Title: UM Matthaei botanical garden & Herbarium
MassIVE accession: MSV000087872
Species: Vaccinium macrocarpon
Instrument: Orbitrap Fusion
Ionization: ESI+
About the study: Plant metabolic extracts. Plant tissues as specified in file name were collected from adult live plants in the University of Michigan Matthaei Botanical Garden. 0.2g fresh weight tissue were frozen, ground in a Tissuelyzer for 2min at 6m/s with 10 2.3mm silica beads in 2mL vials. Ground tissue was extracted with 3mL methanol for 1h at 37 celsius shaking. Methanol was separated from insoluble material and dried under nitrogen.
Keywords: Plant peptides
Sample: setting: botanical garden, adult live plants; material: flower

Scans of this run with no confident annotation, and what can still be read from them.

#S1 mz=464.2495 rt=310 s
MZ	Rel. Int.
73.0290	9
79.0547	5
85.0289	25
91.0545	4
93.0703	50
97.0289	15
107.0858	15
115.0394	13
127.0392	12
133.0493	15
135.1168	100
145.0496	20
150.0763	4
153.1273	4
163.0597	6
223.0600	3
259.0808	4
[M+NH4]+ of C21H34O10; a weak lead is CC1(C)C2C=C(COC3OC(COC4OCC(O)(CO)C4O)C(O)C(O)C3O)CC1C2 or something close to it.
Fragment ions: 73.0290: C3H5O2+ | 79.0547: C6H7+ | 85.0289: C4H5O2+ | 93.0703: C7H9+ | 97.0289: C5H5O2+ | 107.0858: C8H11+ | 115.0394: C5H7O3+ | 127.0392: C6H7O3+ | 133.0493: C5H9O4+ | 135.1168: C10H15+ | 145.0496: C6H9O4+ | 163.0597: C6H11O5+ | 259.0808: C11H15O7+
Ranked candidates for C21H34O10 [M+NH4]+: CC1(C)C2CC=C(COC3OC(COC4OCC(O)(CO)C4O)C(O)C(O)C3O)C1C2 0.07 | CC1(C)C2CC=C(COC3OC(COC4OC(CO)C(O)C4O)C(O)C(O)C3O)C1C2 0.06 | CC1(C)C2C=C(COC3OC(COC4OCC(O)(CO)C4O)C(O)C(O)C3O)CC1C2 0.06 | CC1(C)C2CC=C(COC3OC(COC4OCC(O)C(O)C4O)C(O)C(O)C3O)C1C2 0.05 | not listed 0.76

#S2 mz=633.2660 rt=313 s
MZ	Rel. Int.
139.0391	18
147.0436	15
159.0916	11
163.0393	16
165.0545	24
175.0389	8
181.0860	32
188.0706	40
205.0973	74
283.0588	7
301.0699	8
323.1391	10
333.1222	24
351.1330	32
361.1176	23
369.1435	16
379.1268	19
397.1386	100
Fragments with one fitting formula: 159.0916 C10H11N2+, 139.0391 C7H7O3+.

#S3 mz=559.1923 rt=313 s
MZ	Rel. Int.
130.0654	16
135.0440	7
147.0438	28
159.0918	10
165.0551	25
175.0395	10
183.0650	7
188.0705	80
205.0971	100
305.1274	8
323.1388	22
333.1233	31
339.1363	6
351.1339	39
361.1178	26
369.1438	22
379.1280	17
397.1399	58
C27H31N2O11+; most likely C27H30N2O11 as [M+H]+. No structure assigned.
Fragment ions: 130.0654: C9H8N+ | 135.0440: C8H7O2+ | 147.0438: C9H7O2+ | 159.0918: C10H11N2+ | 165.0551: C9H9O3+ | 175.0395: C10H7O3+ | 183.0650: C9H11O4+ | 188.0705: C11H10NO2+ | 205.0971: C11H13N2O2+ | 323.1388: C19H19N2O3+ | 333.1233: C20H17N2O3+ | 351.1339: C20H19N2O4+ | 361.1178: C21H17N2O4+ | 369.1438: C20H21N2O5+ | 379.1280: C21H19N2O5+ | 397.1399: C21H21N2O6+
Ranked candidates for C27H30N2O11 [M+H]+: O=CC1=CCC2C(C(=O)NC(Cc3c[nH]c4ccccc34)C(=O)O)=COC(OC3OC(CO)C(O)C(O)C3O)C12 (in silico) 0.16 | not listed 0.84

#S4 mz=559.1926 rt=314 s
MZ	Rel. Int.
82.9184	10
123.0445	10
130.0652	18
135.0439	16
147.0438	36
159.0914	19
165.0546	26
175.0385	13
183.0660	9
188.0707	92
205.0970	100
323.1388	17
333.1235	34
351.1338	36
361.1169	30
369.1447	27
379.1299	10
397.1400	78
C27H31N2O11+; most likely C27H30N2O11 as [M+H]+. No structure assigned.
Fragment ions: 123.0445: C7H7O2+ | 130.0652: C9H8N+ | 135.0439: C8H7O2+ | 147.0438: C9H7O2+ | 159.0914: C10H11N2+ | 165.0546: C9H9O3+ | 175.0385: C10H7O3+ | 183.0660: C9H11O4+ | 188.0707: C11H10NO2+ | 205.0970: C11H13N2O2+ | 323.1388: C19H19N2O3+ | 333.1235: C20H17N2O3+ | 351.1338: C20H19N2O4+ | 361.1169: C18H19NO7+• | 369.1447: C20H21N2O5+ | 379.1299: C21H19N2O5+ | 397.1400: C21H21N2O6+
Ranked candidates for C27H30N2O11 [M+H]+: O=CC1=CCC2C(C(=O)NC(Cc3c[nH]c4ccccc34)C(=O)O)=COC(OC3OC(CO)C(O)C(O)C3O)C12 (in silico) 0.16 | not listed 0.84

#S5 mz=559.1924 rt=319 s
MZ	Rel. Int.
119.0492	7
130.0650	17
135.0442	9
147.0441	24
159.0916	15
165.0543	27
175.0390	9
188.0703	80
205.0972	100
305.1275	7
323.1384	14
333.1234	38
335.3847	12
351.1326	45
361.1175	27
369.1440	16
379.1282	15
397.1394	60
C27H31N2O11+; most likely C27H30N2O11 as [M+H]+. No structure assigned.
Fragment ions: 119.0492: C8H7O+ | 130.0650: C9H8N+ | 135.0442: C8H7O2+ | 147.0441: C9H7O2+ | 159.0916: C10H11N2+ | 165.0543: C9H9O3+ | 175.0390: C10H7O3+ | 188.0703: C11H10NO2+ | 205.0972: C11H13N2O2+ | 323.1384: C19H19N2O3+ | 333.1234: C20H17N2O3+ | 351.1326: C17H21NO7+• | 361.1175: C21H17N2O4+ | 369.1440: C20H21N2O5+ | 379.1282: C21H19N2O5+ | 397.1394: C21H21N2O6+
Ranked candidates for C27H30N2O11 [M+H]+: O=CC1=CCC2C(C(=O)NC(Cc3c[nH]c4ccccc34)C(=O)O)=COC(OC3OC(CO)C(O)C(O)C3O)C12 (in silico) 0.16 | not listed 0.84

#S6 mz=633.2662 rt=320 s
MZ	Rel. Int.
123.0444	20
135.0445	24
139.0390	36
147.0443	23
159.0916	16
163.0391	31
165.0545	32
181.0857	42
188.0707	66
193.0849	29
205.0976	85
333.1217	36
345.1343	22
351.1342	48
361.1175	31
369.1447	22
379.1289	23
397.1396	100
Fragments with one fitting formula: 159.0916 C10H11N2+, 139.0390 C7H7O3+, 123.0444 C7H7O2+. Possible markers: 159.0916 (tryptophan immonium).

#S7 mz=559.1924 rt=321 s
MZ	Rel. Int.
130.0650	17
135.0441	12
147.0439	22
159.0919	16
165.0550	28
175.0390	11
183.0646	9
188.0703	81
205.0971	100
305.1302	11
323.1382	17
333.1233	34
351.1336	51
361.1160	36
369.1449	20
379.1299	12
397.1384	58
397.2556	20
C27H31N2O11+; most likely C27H30N2O11 as [M+H]+. No structure assigned.
Fragment ions: 130.0650: C9H8N+ | 135.0441: C8H7O2+ | 147.0439: C9H7O2+ | 159.0919: C10H11N2+ | 165.0550: C9H9O3+ | 175.0390: C10H7O3+ | 183.0646: C9H11O4+ | 188.0703: C11H10NO2+ | 205.0971: C11H13N2O2+ | 323.1382: C19H19N2O3+ | 333.1233: C20H17N2O3+ | 351.1336: C20H19N2O4+ | 361.1160: C18H19NO7+• | 369.1449: C20H21N2O5+ | 379.1299: C21H19N2O5+ | 397.1384: C18H23NO9+•
Ranked candidates for C27H30N2O11 [M+H]+: O=CC1=CCC2C(C(=O)NC(Cc3c[nH]c4ccccc34)C(=O)O)=COC(OC3OC(CO)C(O)C(O)C3O)C12 (in silico) 0.16 | not listed 0.84

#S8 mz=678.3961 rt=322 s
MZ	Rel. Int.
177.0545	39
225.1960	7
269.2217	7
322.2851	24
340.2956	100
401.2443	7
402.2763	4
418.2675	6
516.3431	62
Losses from the precursor: C6H10O5 to 516.3431. Ranked ion formulas (unconfirmed): C35H56N3O10+ (94% of fragment height).

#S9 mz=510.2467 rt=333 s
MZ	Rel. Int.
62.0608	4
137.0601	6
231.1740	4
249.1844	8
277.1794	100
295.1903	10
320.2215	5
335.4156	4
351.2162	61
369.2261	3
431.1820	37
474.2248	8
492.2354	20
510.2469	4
Ranked ion formulas (unconfirmed): C27H37NNaO7+ (84% of fragment height). Top candidate: [M+Na]+ of C27H37NO7. If C27H37NNaO7+: fragment formulas: 492.2354 C27H35NNaO6+, 351.2162 C20H31O5+, 320.2215 C19H30NO3+, 295.1903 C17H27O4+, 277.1794 C17H25O3+, 249.1844 C16H25O2+, 137.0601 C8H9O2+.

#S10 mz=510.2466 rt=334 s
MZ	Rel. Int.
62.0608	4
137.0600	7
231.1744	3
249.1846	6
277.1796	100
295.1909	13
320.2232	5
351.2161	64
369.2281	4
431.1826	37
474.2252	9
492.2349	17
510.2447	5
Ranked ion formulas (unconfirmed): C27H37NNaO7+ (94% of fragment height); C24H41KNO8+ (92% of fragment height). Top candidate: [M+Na]+ of C27H37NO7. If C27H37NNaO7+: fragments: 492.2349 C27H35NNaO6+, 369.2281 C20H33O6+, 351.2161 C20H31O5+, 320.2232 C19H30NO3+, 295.1909 C17H27O4+, 277.1796 C17H25O3+, 249.1846 C16H25O2+, 137.0600 C8H9O2+, 62.0608 C2H8NO+.

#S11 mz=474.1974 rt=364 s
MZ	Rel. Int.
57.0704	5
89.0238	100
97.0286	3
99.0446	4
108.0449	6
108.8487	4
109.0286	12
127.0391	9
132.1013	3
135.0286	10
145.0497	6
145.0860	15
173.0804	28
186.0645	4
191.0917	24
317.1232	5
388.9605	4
Tentative composition C21H32NO11+.
Fragment ions: 57.0704: C4H9+ | 89.0238: C3H5O3+ | 109.0286: C6H5O2+ | 127.0391: C6H7O3+ | 135.0286: C4H7O5+ | 145.0497: C6H9O4+ | 145.0860: C7H13O3+ | 173.0804: C8H13O4+ | 191.0917: C8H15O5+ | 317.1232: C14H21O8+

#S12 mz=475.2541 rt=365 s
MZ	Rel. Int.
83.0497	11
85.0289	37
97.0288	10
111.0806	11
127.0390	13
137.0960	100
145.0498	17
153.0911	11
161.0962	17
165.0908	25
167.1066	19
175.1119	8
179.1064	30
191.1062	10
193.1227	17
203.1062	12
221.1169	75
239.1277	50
Ranked ion formulas (unconfirmed): C23H39O10+ (96% of fragment height). If C23H39O10+: main product ions: 239.1277 C13H19O4+, 221.1169 C13H17O3+, 203.1062 C13H15O2+, 193.1227 C12H17O2+, 191.1062 C12H15O2+, 179.1064 C11H15O2+, 175.1119 C12H15O+, 167.1066 C10H15O2+, 165.0908 C10H13O2+, 161.0962 C11H13O+, 153.0911 C9H13O2+, 145.0498 C6H9O4+, 137.0960 C9H13O+, 127.0390 C6H7O3+, 111.0806 C7H11O+, 97.0288 C5H5O2+, 85.0289 C4H5O2+, 83.0497 C5H7O+.

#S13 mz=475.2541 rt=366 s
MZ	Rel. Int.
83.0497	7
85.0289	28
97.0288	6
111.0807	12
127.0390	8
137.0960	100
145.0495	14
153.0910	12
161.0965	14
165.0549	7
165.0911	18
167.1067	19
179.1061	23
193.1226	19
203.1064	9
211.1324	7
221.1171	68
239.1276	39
Fragments with one fitting formula: 137.0960 C9H13O+, 127.0390 C6H7O3+, 111.0807 C7H11O+, 97.0288 C5H5O2+, 85.0289 C4H5O2+, 83.0497 C5H7O+.

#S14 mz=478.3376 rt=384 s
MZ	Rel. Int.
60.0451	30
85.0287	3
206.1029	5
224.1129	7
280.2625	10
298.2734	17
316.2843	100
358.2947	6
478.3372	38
Tentatively the lipid HexCer 18:0;O2 (C24H47NO8, [M+H]+).
Fragment ions: 60.0451: C2H6NO+ | 206.1029: C8H16NO5+ | 224.1129: C8H18NO6+ | 298.2734: C18H36NO2+ | 316.2843: C18H38NO3+ | 358.2947: C20H40NO4+ | 478.3372: C24H48NO8+ precursor

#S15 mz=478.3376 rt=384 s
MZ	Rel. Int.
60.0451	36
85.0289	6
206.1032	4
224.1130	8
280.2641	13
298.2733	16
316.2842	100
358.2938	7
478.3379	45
Tentatively the lipid HexCer 18:0;O2 (C24H47NO8, [M+H]+).
Fragment ions: 60.0451: C2H6NO+ | 85.0289: C4H5O2+ | 206.1032: C8H16NO5+ | 224.1130: C8H18NO6+ | 280.2641: C18H34NO+ | 316.2842: C18H38NO3+ | 478.3379: C24H48NO8+ precursor

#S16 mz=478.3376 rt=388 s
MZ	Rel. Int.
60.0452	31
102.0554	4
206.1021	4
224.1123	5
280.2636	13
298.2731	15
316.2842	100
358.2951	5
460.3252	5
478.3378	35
Tentatively the lipid HexCer 18:0;O2 (C24H47NO8, [M+H]+).
Fragment ions: 60.0452: C2H6NO+ | 102.0554: C4H8NO2+ | 224.1123: C8H18NO6+ | 280.2636: C18H34NO+ | 316.2842: C18H38NO3+ | 358.2951: C20H40NO4+ | 478.3378: C24H48NO8+ precursor

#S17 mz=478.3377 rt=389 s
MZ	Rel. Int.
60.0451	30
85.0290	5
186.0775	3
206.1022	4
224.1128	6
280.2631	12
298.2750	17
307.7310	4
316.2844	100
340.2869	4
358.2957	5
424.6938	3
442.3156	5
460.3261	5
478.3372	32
Tentatively the lipid HexCer 18:0;O2 (C24H47NO8, [M+H]+).
Fragment ions: 60.0451: C2H6NO+ | 85.0290: C4H5O2+ | 206.1022: C8H16NO5+ | 224.1128: C8H18NO6+ | 280.2631: C18H34NO+ | 298.2750: C18H36NO2+ | 316.2844: C18H38NO3+ | 358.2957: C20H40NO4+ | 442.3156: C24H44NO6+ (loss of 2 H2O) | 460.3261: C24H46NO7+ (loss of H2O) | 478.3372: C24H48NO8+ precursor

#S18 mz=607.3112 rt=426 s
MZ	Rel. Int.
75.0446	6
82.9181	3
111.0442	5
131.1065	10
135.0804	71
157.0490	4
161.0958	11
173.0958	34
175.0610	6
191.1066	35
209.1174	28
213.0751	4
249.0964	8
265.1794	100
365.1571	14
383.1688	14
C32H47O11+; most likely C32H46O11 as [M+H]+. No structure assigned. Class: Benzene and substituted derivatives.
Fragment ions: 75.0446: C3H7O2+ | 111.0442: C6H7O2+ | 131.1065: C7H15O2+ | 135.0804: C9H11O+ | 161.0958: C11H13O+ | 173.0958: C12H13O+ | 175.0610: C7H11O5+ | 191.1066: C12H15O2+ | 209.1174: C12H17O3+ | 213.0751: C10H13O5+ | 249.0964: C10H17O7+ | 265.1794: C16H25O3+

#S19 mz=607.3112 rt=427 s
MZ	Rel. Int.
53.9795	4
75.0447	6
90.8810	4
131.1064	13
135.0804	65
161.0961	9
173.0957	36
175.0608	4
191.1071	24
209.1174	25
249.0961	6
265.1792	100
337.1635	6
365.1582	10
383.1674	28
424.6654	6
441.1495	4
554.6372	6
C32H47O11+; most likely C32H46O11 as [M+H]+. No structure assigned. Class: Benzene and substituted derivatives.
Fragment ions: 75.0447: C3H7O2+ | 131.1064: C7H15O2+ | 135.0804: C9H11O+ | 161.0961: C11H13O+ | 173.0957: C12H13O+ | 175.0608: C7H11O5+ | 191.1071: C12H15O2+ | 209.1174: C12H17O3+ | 265.1792: C16H25O3+

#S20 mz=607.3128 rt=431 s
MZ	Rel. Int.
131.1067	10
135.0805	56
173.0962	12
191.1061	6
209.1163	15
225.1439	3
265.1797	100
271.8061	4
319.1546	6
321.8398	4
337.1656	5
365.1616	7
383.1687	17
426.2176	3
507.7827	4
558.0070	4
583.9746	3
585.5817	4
C32H47O11+; most likely C32H46O11 as [M+H]+. No structure assigned. Class: Benzene and substituted derivatives.
Fragment ions: 131.1067: C7H15O2+ | 135.0805: C9H11O+ | 173.0962: C12H13O+ | 191.1061: C12H15O2+ | 265.1797: C16H25O3+ | 319.1546: C18H23O5+ | 337.1656: C18H25O6+

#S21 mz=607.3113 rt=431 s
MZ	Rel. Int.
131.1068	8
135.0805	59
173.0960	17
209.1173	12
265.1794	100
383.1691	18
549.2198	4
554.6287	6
C32H47O11+; most likely C32H46O11 as [M+H]+. No structure assigned.
Fragment ions: 131.1068: C7H15O2+ | 135.0805: C9H11O+ | 173.0960: C12H13O+ | 209.1173: C12H17O3+ | 265.1794: C16H25O3+

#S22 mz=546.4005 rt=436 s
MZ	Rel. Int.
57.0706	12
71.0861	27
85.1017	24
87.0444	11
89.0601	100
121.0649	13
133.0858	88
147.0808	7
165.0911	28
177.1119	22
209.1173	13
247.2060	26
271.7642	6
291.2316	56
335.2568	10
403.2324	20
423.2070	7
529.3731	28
[M+NH4]+ of C29H52O8; a weak lead is CCCCCCCCCc1ccc(OCCOCCOCCOCCOCCOCCOCCO)cc1 or something close to it. Class: Benzene and substituted derivatives.
Fragment ions: 57.0706: C4H9+ | 71.0861: C5H11+ | 85.1017: C6H13+ | 87.0444: C4H7O2+ | 121.0649: C8H9O+ | 147.0808: C10H11O+ | 165.0911: C10H13O2+ | 209.1173: C12H17O3+ | 247.2060: C17H27O+ | 291.2316: C19H31O2+ | 403.2324: C20H35O8+ | 529.3731: C29H53O8+ (loss of NH3)
Ranked candidates for C29H52O8 [M+NH4]+: CCCCCCCCCc1ccc(OCCOCCOCCOCCOCCOCCOCCO)cc1 0.22 | CCCCCCC(C)(C)c1ccc(OCCOCCOCCOCCOCCOCCOCCO)cc1 0.18 | not listed 0.60

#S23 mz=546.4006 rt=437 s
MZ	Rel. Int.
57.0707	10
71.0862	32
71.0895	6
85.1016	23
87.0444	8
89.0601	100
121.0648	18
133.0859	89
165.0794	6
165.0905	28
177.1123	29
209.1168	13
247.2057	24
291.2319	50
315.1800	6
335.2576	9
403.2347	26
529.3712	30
[M+NH4]+ of C29H52O8; a weak lead is CCCCCCCCCc1ccc(OCCOCCOCCOCCOCCOCCOCCO)cc1 or something close to it. Class: Benzene and substituted derivatives.
Fragment ions: 57.0707: C4H9+ | 71.0862: C5H11+ | 85.1016: C6H13+ | 87.0444: C4H7O2+ | 121.0648: C8H9O+ | 165.0905: C10H13O2+ | 209.1168: C12H17O3+ | 247.2057: C17H27O+ | 291.2319: C19H31O2+ | 315.1800: C16H27O6+ | 403.2347: C20H35O8+
Ranked candidates for C29H52O8 [M+NH4]+: CCCCCCCCCc1ccc(OCCOCCOCCOCCOCCOCCOCCO)cc1 0.22 | CCCCCCC(C)(C)c1ccc(OCCOCCOCCOCCOCCOCCOCCO)cc1 0.18 | not listed 0.60

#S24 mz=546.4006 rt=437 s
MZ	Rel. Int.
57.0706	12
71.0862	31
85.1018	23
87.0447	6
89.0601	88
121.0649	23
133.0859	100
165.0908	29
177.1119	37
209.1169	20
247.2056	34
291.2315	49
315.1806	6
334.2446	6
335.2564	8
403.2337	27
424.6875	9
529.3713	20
[M+NH4]+ of C29H52O8; a weak lead is CCCCCCCCCc1ccc(OCCOCCOCCOCCOCCOCCOCCO)cc1 or something close to it. Class: Benzene and substituted derivatives.
Fragment ions: 57.0706: C4H9+ | 71.0862: C5H11+ | 85.1018: C6H13+ | 87.0447: C4H7O2+ | 121.0649: C8H9O+ | 165.0908: C10H13O2+ | 209.1169: C12H17O3+ | 247.2056: C17H27O+ | 291.2315: C19H31O2+ | 315.1806: C16H27O6+ | 403.2337: C20H35O8+
Ranked candidates for C29H52O8 [M+NH4]+: CCCCCCCCCc1ccc(OCCOCCOCCOCCOCCOCCOCCO)cc1 0.22 | CCCCCCC(C)(C)c1ccc(OCCOCCOCCOCCOCCOCCOCCO)cc1 0.18 | not listed 0.60

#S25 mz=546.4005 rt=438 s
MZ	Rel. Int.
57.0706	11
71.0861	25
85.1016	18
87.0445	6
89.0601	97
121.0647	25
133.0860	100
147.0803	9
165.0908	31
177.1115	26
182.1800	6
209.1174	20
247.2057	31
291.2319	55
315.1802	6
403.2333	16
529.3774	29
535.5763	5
[M+NH4]+ of C29H52O8; a weak lead is CCCCCCCCCc1ccc(OCCOCCOCCOCCOCCOCCOCCO)cc1 or something close to it. Class: Benzene and substituted derivatives.
Fragment ions: 57.0706: C4H9+ | 71.0861: C5H11+ | 85.1016: C6H13+ | 87.0445: C4H7O2+ | 121.0647: C8H9O+ | 147.0803: C10H11O+ | 165.0908: C10H13O2+ | 209.1174: C12H17O3+ | 247.2057: C17H27O+ | 291.2319: C19H31O2+ | 315.1802: C16H27O6+ | 403.2333: C20H35O8+
Ranked candidates for C29H52O8 [M+NH4]+: CCCCCCCCCc1ccc(OCCOCCOCCOCCOCCOCCOCCO)cc1 0.22 | CCCCCCC(C)(C)c1ccc(OCCOCCOCCOCCOCCOCCOCCO)cc1 0.18 | not listed 0.60
